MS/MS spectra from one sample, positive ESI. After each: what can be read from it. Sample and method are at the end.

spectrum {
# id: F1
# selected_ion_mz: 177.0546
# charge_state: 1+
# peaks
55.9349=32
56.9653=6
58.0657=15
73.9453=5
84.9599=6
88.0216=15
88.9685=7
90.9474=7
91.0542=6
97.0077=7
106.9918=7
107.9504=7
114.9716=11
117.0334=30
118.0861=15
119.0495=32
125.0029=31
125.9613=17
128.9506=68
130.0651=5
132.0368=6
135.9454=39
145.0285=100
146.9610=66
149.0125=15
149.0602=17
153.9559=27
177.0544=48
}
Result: Tentative composition C10H9O3+. Much of the strong signal is not assigned to this ion. RT = 2.9 min

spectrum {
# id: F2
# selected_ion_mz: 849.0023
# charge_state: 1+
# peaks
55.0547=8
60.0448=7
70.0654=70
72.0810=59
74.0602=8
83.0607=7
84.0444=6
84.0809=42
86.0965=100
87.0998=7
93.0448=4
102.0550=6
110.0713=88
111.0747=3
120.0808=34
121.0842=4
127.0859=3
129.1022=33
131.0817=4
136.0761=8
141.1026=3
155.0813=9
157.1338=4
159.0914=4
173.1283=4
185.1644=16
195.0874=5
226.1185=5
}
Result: Low-mass fragments fit 155.0813 C7H11N2O2+, 136.0761 C8H10NO+, 129.1022 C6H13N2O+, 120.0808 C8H10N+, 110.0713 C5H8N3+, 102.0550 C4H8NO2+, 86.0965 C5H12N+, 84.0809 C5H10N+, 84.0444 C4H6NO+, 83.0607 C4H7N2+, 74.0602 C3H8NO+, 72.0810 C4H10N+, 70.0654 C4H8N+, 60.0448 C2H6NO+, 55.0547 C4H7+. Possible markers: 120.0808 (phenylalanine immonium), 110.0713 (histidine immonium), 86.0965 (leucine or isoleucine immonium). No formula scored well. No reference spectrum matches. RT = 4.3 min

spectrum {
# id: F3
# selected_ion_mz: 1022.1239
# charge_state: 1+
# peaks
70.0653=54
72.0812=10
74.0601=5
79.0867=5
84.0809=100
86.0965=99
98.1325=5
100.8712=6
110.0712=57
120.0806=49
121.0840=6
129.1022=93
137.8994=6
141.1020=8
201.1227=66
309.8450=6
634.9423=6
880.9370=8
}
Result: Low-mass fragments fit 141.1020 C7H13N2O+, 129.1022 C6H13N2O+, 120.0806 C8H10N+, 110.0712 C5H8N3+, 86.0965 C5H12N+, 84.0809 C5H10N+, 74.0601 C3H8NO+, 72.0812 C4H10N+, 70.0653 C4H8N+. Possible markers: 120.0806 (phenylalanine immonium), 110.0712 (histidine immonium), 86.0965 (leucine or isoleucine immonium). No formula scored well. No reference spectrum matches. RT = 4.4 min

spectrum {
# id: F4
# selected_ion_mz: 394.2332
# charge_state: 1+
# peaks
69.0338=5 (C4H5O+)
113.0596=100 (C6H9O2+)
114.0631=43
115.0643=7
115.0754=5 (C6H11O2+)
214.1669=5
215.1713=3
355.2634=5
357.2697=36
358.2744=8
375.2784=5
}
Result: Tentative composition C20H32N3O5+. Confidence 0.84. RT = 5.0 min

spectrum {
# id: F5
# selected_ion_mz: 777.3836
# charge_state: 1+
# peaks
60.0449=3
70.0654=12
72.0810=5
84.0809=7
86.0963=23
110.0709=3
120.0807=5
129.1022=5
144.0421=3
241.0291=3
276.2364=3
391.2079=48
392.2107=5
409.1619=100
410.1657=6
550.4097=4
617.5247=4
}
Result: Low-mass fragments fit 120.0807 C8H10N+, 86.0963 C5H12N+, 84.0809 C5H10N+, 72.0810 C4H10N+, 70.0654 C4H8N+. Possible markers: 86.0963 (leucine or isoleucine immonium). No formula scored well. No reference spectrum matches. RT = 5.1 min

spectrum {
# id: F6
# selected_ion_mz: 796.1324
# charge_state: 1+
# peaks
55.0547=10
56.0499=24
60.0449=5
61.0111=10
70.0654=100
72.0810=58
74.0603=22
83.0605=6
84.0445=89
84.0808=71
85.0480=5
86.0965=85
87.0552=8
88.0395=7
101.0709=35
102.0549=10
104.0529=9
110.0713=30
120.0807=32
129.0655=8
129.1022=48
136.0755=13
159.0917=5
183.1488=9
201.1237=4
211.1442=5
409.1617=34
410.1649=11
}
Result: Low-mass fragments fit 159.0917 C10H11N2+, 136.0755 C8H10NO+, 129.1022 C6H13N2O+, 129.0655 C5H9N2O2+, 120.0807 C8H10N+, 110.0713 C5H8N3+, 102.0549 C4H8NO2+, 101.0709 C4H9N2O+, 88.0395 C3H6NO2+, 87.0552 C3H7N2O+, 86.0965 C5H12N+, 84.0808 C5H10N+, 84.0445 C4H6NO+, 83.0605 C4H7N2+, 74.0603 C3H8NO+, 72.0810 C4H10N+, 70.0654 C4H8N+, 56.0499 C3H6N+, 55.0547 C4H7+. Possible markers: 120.0807 (phenylalanine immonium), 110.0713 (histidine immonium), 84.0808 (lysine or pipecolate immonium). No formula scored well. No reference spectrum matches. RT = 5.3 min

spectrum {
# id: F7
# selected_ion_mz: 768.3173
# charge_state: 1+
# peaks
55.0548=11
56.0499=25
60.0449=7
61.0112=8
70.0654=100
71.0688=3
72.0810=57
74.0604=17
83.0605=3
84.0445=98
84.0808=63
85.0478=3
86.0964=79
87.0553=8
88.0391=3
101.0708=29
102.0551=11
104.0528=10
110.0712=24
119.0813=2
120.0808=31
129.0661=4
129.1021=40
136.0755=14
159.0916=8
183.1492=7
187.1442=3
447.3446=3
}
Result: Low-mass fragments fit 159.0916 C10H11N2+, 136.0755 C8H10NO+, 129.1021 C6H13N2O+, 120.0808 C8H10N+, 110.0712 C5H8N3+, 102.0551 C4H8NO2+, 101.0708 C4H9N2O+, 87.0553 C3H7N2O+, 86.0964 C5H12N+, 84.0808 C5H10N+, 84.0445 C4H6NO+, 74.0604 C3H8NO+, 72.0810 C4H10N+, 70.0654 C4H8N+, 60.0449 C2H6NO+, 56.0499 C3H6N+, 55.0548 C4H7+. Possible markers: 120.0808 (phenylalanine immonium), 110.0712 (histidine immonium), 84.0808 (lysine or pipecolate immonium). No formula scored well. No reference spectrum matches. RT = 5.3 min

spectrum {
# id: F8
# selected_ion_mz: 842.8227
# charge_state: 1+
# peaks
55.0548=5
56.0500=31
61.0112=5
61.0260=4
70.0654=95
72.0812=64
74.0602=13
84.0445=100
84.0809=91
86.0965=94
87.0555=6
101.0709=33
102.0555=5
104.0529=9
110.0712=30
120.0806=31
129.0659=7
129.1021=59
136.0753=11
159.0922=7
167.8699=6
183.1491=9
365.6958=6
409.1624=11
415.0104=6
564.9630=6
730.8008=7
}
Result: Low-mass fragments fit 159.0922 C10H11N2+, 129.1021 C6H13N2O+, 129.0659 C5H9N2O2+, 120.0806 C8H10N+, 110.0712 C5H8N3+, 102.0555 C4H8NO2+, 101.0709 C4H9N2O+, 87.0555 C3H7N2O+, 86.0965 C5H12N+, 84.0809 C5H10N+, 84.0445 C4H6NO+, 74.0602 C3H8NO+, 72.0812 C4H10N+, 70.0654 C4H8N+, 56.0500 C3H6N+, 55.0548 C4H7+. Possible markers: 120.0806 (phenylalanine immonium), 110.0712 (histidine immonium), 86.0965 (leucine or isoleucine immonium). No formula scored well. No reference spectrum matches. RT = 5.6 min

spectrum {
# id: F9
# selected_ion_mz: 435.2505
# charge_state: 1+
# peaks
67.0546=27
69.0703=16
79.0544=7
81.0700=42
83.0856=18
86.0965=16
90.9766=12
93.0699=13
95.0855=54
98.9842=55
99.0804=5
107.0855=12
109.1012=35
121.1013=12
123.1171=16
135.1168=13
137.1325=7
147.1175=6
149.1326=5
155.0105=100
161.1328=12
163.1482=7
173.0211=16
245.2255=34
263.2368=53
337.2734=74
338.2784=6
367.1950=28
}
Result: Mass differences fit H3PO4 to 337.2734. Low-mass fragments fit 163.1482 C12H19+, 161.1328 C12H17+, 149.1326 C11H17+, 147.1175 C11H15+, 137.1325 C10H17+, 135.1168 C10H15+, 123.1171 C9H15+, 121.1013 C9H13+, 109.1012 C8H13+, 107.0855 C8H11+, 95.0855 C7H11+, 93.0699 C7H9+, 86.0965 C5H12N+, 83.0856 C6H11+, 81.0700 C6H9+, 79.0544 C6H7+, 69.0703 C5H9+, 67.0546 C5H7+. No formula scored well. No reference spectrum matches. RT = 6.5 min

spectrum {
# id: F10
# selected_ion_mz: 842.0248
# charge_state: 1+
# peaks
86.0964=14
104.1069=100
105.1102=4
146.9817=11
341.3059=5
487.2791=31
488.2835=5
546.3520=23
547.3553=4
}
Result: Low-mass fragments fit 104.1069 C5H14NO+, 86.0964 C5H12N+. Possible markers: 104.1069 (choline). No formula scored well. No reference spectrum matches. RT = 6.9 min

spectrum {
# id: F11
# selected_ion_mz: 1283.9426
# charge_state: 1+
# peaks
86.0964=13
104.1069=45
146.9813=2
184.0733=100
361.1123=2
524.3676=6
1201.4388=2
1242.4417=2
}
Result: Low-mass fragments fit 104.1069 C5H14NO+, 86.0964 C5H12N+. Possible markers: 104.1069 (choline). No formula scored well. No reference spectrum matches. RT = 7.0 min

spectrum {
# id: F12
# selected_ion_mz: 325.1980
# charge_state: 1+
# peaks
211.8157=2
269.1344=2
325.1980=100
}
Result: Composition C16H30NaO5+; not identified further. This ion alone may not settle the call. RT = 7.3 min

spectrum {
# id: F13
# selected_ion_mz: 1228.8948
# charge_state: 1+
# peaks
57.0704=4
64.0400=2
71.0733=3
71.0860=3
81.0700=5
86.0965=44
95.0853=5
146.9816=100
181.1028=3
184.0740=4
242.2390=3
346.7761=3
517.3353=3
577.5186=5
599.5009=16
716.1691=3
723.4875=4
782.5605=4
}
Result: Low-mass fragments fit 95.0853 C7H11+, 86.0965 C5H12N+, 81.0700 C6H9+. No formula scored well. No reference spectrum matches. RT = 7.6 min

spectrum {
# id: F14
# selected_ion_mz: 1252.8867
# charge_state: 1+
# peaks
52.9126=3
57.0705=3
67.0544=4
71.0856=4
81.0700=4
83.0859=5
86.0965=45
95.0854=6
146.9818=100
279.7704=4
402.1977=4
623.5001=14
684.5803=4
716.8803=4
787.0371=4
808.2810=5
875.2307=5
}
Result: Low-mass fragments fit 95.0854 C7H11+, 86.0965 C5H12N+. Possible markers: 86.0965 (leucine or isoleucine immonium). No formula scored well. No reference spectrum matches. RT = 7.7 min

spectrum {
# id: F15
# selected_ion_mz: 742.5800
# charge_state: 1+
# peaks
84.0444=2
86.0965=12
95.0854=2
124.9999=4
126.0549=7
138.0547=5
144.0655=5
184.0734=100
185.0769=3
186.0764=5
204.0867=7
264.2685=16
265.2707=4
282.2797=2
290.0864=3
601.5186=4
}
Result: Low-mass fragments fit 138.0547 C7H8NO2+, 126.0549 C6H8NO2+, 86.0965 C5H12N+. No formula scored well. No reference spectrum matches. RT = 8.1 min

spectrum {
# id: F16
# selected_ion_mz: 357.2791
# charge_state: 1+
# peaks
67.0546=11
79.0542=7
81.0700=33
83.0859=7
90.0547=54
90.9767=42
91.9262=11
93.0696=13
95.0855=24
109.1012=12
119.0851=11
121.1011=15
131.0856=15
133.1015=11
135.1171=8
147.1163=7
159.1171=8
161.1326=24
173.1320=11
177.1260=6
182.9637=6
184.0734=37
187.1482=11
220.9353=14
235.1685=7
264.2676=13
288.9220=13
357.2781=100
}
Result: Low-mass fragments fit 173.1320 C13H17+, 161.1326 C12H17+, 159.1171 C12H15+, 147.1163 C11H15+, 135.1171 C10H15+, 133.1015 C10H13+, 131.0856 C10H11+, 121.1011 C9H13+, 119.0851 C9H11+, 109.1012 C8H13+, 95.0855 C7H11+, 93.0696 C7H9+, 90.0547 C3H8NO2+, 83.0859 C6H11+, 81.0700 C6H9+, 79.0542 C6H7+, 67.0546 C5H7+. No formula scored well. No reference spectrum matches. RT = 8.2 min

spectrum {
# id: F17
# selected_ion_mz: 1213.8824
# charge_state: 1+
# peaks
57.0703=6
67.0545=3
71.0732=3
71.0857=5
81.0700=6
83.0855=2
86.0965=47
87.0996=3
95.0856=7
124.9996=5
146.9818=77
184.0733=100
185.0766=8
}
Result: Low-mass fragments fit 95.0856 C7H11+, 86.0965 C5H12N+, 81.0700 C6H9+, 57.0703 C4H9+. No formula scored well. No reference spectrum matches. RT = 8.5 min

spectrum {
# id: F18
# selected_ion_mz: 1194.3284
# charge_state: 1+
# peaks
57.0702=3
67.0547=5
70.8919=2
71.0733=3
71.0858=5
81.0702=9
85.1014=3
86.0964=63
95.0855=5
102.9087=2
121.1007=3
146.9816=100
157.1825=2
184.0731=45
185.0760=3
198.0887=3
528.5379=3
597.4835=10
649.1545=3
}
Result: Low-mass fragments fit 86.0964 C5H12N+, 81.0702 C6H9+, 67.0547 C5H7+. No formula scored well. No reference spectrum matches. RT = 8.8 min

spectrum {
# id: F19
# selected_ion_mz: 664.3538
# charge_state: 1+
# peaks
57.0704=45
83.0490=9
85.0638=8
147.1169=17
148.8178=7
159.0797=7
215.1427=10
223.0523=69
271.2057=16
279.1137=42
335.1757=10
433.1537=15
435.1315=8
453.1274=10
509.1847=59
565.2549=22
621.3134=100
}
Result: Low-mass fragments fit 147.1169 C11H15+, 83.0490 C5H7O+, 57.0704 C4H9+. No formula scored well. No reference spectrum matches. RT = 9.1 min

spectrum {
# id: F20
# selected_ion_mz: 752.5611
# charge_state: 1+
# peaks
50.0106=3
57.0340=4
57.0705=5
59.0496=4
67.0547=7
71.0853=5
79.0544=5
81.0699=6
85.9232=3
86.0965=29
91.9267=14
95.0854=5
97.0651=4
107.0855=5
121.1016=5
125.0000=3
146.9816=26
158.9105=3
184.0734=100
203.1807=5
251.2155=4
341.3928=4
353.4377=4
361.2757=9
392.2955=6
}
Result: Low-mass fragments fit 86.0965 C5H12N+, 81.0699 C6H9+, 71.0853 C5H11+, 67.0547 C5H7+, 57.0705 C4H9+. Formula candidates: C50H74NO4+ 0.20. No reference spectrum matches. RT = 9.1 min
